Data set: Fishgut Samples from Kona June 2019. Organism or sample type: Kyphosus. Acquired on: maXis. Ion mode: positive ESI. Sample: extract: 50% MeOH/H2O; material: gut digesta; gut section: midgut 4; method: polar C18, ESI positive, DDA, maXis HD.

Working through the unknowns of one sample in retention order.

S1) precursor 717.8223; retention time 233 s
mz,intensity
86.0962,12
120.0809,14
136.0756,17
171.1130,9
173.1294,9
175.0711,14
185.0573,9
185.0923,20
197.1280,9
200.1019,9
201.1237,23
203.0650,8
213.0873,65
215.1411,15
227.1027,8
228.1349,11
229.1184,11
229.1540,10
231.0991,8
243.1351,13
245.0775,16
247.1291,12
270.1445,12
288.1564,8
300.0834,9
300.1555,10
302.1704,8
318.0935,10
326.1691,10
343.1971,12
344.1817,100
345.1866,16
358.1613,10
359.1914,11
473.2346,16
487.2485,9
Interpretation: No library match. No formula scored well. Small ions: 171.1130 C8H15N2O2+, 136.0756 C8H10NO+, 86.0962 C5H12N+. Often a marker: 136.0756 (tyrosine immonium); isomers are possible.

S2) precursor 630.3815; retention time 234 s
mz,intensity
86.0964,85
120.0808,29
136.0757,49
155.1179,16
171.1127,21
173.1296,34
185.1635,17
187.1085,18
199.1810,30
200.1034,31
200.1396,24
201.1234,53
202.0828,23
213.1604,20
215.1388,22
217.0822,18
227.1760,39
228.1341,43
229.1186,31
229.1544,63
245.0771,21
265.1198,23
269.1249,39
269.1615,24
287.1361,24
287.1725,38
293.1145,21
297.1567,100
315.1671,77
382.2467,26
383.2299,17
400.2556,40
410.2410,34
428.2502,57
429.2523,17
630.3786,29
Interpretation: C28H52N7O9+; most likely C28H51N7O9 as [M+H]+. No structure assigned. A better scan would help confirm this.
Peaks:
  630.3786 = precursor
  428.2502 = C19H34N5O6+
  410.2410 = C19H32N5O5+
  383.2299 = C18H31N4O5+
  382.2467 = C20H34N2O5+•
  315.1671 = C13H23N4O5+
  297.1567 = C13H21N4O4+
  287.1725 = C12H23N4O4+
  269.1615 = C12H21N4O3+
  269.1249 = C11H17N4O4+
  265.1198 = C14H13N6+
  245.0771 = C9H13N2O6+
  229.1544 = C11H21N2O3+
  229.1186 = C10H17N2O4+
  228.1341 = C10H18N3O3+
  227.1760 = C12H23N2O2+
  217.0822 = C8H13N2O5+
  215.1388 = C10H19N2O3+
  213.1604 = C11H21N2O2+
  201.1234 = C9H17N2O3+
  200.1396 = C9H18N3O2+
  200.1034 = C8H14N3O3+
  199.1810 = C11H23N2O+
  187.1085 = C8H15N2O3+
  171.1127 = C8H15N2O2+
  155.1179 = C8H15N2O+
  136.0757 = C8H10NO+
  86.0964 = C5H12N+

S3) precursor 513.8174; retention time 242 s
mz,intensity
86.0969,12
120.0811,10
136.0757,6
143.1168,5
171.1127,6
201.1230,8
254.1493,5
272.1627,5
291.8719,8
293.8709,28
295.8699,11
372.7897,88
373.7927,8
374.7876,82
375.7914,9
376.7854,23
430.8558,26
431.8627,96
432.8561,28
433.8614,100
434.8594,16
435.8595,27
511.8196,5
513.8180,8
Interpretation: Reads as inorganic or metal-containing ion.

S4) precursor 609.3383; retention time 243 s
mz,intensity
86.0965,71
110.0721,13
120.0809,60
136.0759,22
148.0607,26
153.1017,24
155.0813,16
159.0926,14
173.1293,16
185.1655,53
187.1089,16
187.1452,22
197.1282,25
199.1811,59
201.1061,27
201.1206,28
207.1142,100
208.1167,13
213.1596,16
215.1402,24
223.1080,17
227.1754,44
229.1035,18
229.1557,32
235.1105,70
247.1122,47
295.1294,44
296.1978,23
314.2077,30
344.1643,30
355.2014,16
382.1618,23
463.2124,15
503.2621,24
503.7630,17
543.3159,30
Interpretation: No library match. No formula scored well. Small ions: 155.0813 C7H11N2O2+, 148.0607 C5H10NO4+, 136.0759 C8H10NO+, 86.0965 C5H12N+. Often a marker: 136.0759 (tyrosine immonium), 86.0965 (leucine or isoleucine immonium); isomers are possible.

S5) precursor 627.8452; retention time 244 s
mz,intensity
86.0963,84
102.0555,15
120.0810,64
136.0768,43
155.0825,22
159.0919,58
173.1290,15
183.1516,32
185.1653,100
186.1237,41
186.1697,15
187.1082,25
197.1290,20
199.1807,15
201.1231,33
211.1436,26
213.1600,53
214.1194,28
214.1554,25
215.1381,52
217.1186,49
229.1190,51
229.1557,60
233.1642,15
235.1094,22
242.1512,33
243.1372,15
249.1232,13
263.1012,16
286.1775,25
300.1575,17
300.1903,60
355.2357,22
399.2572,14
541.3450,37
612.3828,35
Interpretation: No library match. No formula scored well. Small ions: 173.1290 C8H17N2O2+, 159.0919 C10H11N2+, 102.0555 C4H8NO2+, 86.0963 C5H12N+. Often a marker: 159.0919 (tryptophan immonium), 86.0963 (leucine or isoleucine immonium); isomers are possible.

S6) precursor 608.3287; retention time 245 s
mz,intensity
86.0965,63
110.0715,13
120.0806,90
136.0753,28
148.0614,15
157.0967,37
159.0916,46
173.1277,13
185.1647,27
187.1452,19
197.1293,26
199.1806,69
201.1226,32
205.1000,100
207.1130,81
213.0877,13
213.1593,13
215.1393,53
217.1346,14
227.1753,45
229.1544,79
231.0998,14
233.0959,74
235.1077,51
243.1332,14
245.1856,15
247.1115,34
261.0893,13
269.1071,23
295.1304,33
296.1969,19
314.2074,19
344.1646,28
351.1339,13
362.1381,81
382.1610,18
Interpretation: Tentative composition C29H46N5O9+. This spectrum alone may not be enough to confirm it.
Peaks:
  382.1610 = C17H24N3O7+
  314.2074 = C15H28N3O4+
  296.1969 = C15H26N3O3+
  269.1071 = C19H13N2+
  261.0893 = C16H11N3O+•
  247.1115 = C18H15O+
  245.1856 = C12H25N2O3+
  243.1332 = C11H19N2O4+
  235.1077 = C12H15N2O3+
  233.0959 = C17H13O+
  231.0998 = C12H13N3O2+•
  229.1544 = C11H21N2O3+
  227.1753 = C12H23N2O2+
  217.1346 = C13H17N2O+
  215.1393 = C10H19N2O3+
  213.1593 = C11H21N2O2+
  213.0877 = C9H13N2O4+
  207.1130 = C11H15N2O2+
  201.1226 = C9H17N2O3+
  199.1806 = C11H23N2O+
  197.1293 = C10H17N2O2+
  187.1452 = C9H19N2O2+
  185.1647 = C10H21N2O+
  173.1277 = C8H17N2O2+
  159.0916 = C10H11N2+
  157.0967 = C7H13N2O2+
  136.0753 = C8H10NO+
  110.0715 = C5H8N3+
  86.0965 = C5H12N+

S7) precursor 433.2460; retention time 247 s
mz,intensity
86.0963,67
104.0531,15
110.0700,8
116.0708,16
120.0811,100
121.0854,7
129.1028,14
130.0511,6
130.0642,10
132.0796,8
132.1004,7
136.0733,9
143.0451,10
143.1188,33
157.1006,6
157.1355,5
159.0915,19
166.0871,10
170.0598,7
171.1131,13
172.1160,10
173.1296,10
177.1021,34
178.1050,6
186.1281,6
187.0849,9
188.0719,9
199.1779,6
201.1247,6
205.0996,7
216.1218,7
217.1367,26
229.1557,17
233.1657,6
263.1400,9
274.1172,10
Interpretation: C22H33N4O5+; most likely C22H32N4O5 as [M+H]+. No structure assigned. A better scan would help confirm this.
Possible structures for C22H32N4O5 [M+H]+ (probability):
  CC(C)CC(NC(=O)CN)C(=O)NC(Cc1ccccc1)C(=O)N1CCCC1C(=O)O (in silico): 0.09
  CCC(C)C(NC(=O)CN)C(=O)NC(Cc1ccccc1)C(=O)N1CCCC1C(=O)O (in silico): 0.04
  other: 0.87
Peaks:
  263.1400 = C14H19N2O3+
  233.1657 = C14H21N2O+
  229.1557 = C11H21N2O3+
  186.1281 = C13H16N+
  177.1021 = C10H13N2O+
  171.1131 = C8H15N2O2+
  170.0598 = C11H8NO+
  166.0871 = C9H12NO2+
  159.0915 = C10H11N2+
  157.1006 = C12H13+
  143.1188 = C7H15N2O+
  143.0451 = C5H7N2O3+
  130.0642 = C9H8N+
  129.1028 = C6H13N2O+
  116.0708 = C5H10NO2+
  86.0963 = C5H12N+

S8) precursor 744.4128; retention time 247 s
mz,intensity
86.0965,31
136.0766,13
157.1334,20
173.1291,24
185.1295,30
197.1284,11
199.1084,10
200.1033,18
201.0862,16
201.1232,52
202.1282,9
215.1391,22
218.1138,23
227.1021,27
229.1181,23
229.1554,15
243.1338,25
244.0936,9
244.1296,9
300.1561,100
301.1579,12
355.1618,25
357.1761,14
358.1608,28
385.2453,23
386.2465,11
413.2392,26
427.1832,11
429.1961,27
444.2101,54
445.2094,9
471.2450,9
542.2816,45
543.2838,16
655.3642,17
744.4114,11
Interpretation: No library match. No formula scored well. Small ions: 173.1291 C8H17N2O2+, 157.1334 C8H17N2O+, 86.0965 C5H12N+. Often a marker: 86.0965 (leucine or isoleucine immonium); isomers are possible.

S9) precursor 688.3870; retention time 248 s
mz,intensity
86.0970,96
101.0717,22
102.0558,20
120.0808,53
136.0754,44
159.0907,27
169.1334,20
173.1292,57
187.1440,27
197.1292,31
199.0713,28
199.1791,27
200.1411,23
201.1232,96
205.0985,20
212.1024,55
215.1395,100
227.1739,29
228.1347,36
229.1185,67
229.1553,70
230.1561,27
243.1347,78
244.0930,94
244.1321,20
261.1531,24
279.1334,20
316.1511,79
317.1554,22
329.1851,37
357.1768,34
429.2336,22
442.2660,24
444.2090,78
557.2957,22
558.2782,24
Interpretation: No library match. No formula scored well. Small ions: 169.1334 C9H17N2O+, 136.0754 C8H10NO+, 86.0970 C5H12N+. Often a marker: 136.0754 (tyrosine immonium), 86.0970 (leucine or isoleucine immonium); isomers are possible.

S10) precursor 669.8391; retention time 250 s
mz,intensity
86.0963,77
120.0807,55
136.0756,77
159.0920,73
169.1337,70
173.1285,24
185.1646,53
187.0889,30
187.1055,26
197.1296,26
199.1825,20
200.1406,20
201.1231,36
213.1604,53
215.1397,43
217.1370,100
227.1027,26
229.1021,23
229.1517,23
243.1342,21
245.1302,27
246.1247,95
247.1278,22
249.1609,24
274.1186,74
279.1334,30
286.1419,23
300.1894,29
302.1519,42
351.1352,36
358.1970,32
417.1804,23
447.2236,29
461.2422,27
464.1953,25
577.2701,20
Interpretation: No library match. No formula scored well. Small ions: 173.1285 C8H17N2O2+, 169.1337 C9H17N2O+, 159.0920 C10H11N2+, 136.0756 C8H10NO+, 86.0963 C5H12N+. Often a marker: 159.0920 (tryptophan immonium), 136.0756 (tyrosine immonium), 86.0963 (leucine or isoleucine immonium); isomers are possible.

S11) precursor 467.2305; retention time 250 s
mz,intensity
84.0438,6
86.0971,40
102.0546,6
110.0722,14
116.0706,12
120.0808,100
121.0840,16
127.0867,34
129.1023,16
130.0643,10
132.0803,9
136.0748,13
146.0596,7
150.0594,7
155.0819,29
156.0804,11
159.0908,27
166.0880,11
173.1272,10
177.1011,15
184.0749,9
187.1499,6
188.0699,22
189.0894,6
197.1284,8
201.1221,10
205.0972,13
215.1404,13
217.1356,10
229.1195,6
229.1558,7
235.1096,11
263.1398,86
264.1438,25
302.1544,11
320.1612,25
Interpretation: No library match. No formula scored well. Small ions: 156.0804 C11H10N+, 155.0819 C7H11N2O2+, 132.0803 C9H10N+, 129.1023 C6H13N2O+, 127.0867 C6H11N2O+, 116.0706 C5H10NO2+, 102.0546 C4H8NO2+, 86.0971 C5H12N+, 84.0438 C4H6NO+.

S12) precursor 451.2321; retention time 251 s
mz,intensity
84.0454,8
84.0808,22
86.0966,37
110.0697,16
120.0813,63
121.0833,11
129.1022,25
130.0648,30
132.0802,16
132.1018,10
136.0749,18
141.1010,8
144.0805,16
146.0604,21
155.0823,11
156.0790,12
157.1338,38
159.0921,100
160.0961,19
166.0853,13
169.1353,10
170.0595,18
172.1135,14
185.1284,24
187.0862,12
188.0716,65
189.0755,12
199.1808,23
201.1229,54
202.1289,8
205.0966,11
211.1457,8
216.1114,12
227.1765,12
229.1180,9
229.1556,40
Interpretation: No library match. No formula scored well. Small ions: 159.0921 C10H11N2+, 157.1338 C8H17N2O+, 144.0805 C10H10N+, 132.1018 C6H14NO2+, 130.0648 C9H8N+, 129.1022 C6H13N2O+, 86.0966 C5H12N+, 84.0808 C5H10N+. Often a marker: 159.0921 (tryptophan immonium), 130.0648 (indole methylene), 86.0966 (leucine or isoleucine immonium); isomers are possible.

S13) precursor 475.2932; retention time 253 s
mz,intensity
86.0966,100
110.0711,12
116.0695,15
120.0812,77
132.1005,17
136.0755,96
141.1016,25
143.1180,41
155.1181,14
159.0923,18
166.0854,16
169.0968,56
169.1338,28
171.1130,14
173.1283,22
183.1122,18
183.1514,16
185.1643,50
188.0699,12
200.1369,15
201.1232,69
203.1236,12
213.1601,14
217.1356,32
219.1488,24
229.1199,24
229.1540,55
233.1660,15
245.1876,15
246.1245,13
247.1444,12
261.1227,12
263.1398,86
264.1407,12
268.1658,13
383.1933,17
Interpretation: Tentative composition C25H39N4O5+.
Peaks:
  268.1658 = C13H22N3O3+
  263.1398 = C14H19N2O3+
  261.1227 = C14H17N2O3+
  247.1444 = C14H19N2O2+
  246.1245 = C13H16N3O2+
  233.1660 = C14H21N2O+
  229.1540 = C11H21N2O3+
  219.1488 = C13H19N2O+
  213.1601 = C11H21N2O2+
  201.1232 = C9H17N2O3+
  188.0699 = C11H10NO2+
  185.1643 = C10H21N2O+
  183.1122 = C9H15N2O2+
  173.1283 = C8H17N2O2+
  171.1130 = C8H15N2O2+
  169.1338 = C9H17N2O+
  169.0968 = C8H13N2O2+
  159.0923 = C10H11N2+
  155.1181 = C8H15N2O+
  143.1180 = C7H15N2O+
  141.1016 = C7H13N2O+
  136.0755 = C8H10NO+
  110.0711 = C5H8N3+
  86.0966 = C5H12N+

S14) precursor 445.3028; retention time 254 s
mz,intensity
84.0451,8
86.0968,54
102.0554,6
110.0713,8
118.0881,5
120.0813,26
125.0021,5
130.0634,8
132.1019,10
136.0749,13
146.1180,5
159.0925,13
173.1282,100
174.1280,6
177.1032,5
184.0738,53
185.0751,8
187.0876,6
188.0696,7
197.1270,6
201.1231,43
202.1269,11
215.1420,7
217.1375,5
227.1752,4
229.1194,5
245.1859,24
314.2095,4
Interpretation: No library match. Candidate ion formulas, none certain: C21H41N4O6+ (score 0.11, explains 75%). Small ions: 174.1280 C12H16N+, 132.1019 C6H14NO2+, 110.0713 C5H8N3+, 102.0554 C4H8NO2+, 86.0968 C5H12N+.

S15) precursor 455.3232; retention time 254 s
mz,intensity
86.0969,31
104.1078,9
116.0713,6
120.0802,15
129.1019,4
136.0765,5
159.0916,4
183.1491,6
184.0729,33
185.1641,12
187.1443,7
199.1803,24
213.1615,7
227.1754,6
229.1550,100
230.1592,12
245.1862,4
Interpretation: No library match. No formula scored well. Small ions: 86.0969 C5H12N+.

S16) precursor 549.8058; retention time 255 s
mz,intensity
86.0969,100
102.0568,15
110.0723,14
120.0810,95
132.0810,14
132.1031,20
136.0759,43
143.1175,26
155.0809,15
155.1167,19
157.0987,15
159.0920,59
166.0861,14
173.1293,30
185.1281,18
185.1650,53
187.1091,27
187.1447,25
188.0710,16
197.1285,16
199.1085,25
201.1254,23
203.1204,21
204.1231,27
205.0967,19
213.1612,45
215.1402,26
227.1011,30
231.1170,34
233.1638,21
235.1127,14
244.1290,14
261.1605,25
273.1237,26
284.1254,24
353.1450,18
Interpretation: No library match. No formula scored well. Small ions: 159.0920 C10H11N2+, 136.0759 C8H10NO+, 132.0810 C9H10N+, 86.0969 C5H12N+. Often a marker: 159.0920 (tryptophan immonium), 136.0759 (tyrosine immonium), 86.0969 (leucine or isoleucine immonium); isomers are possible.
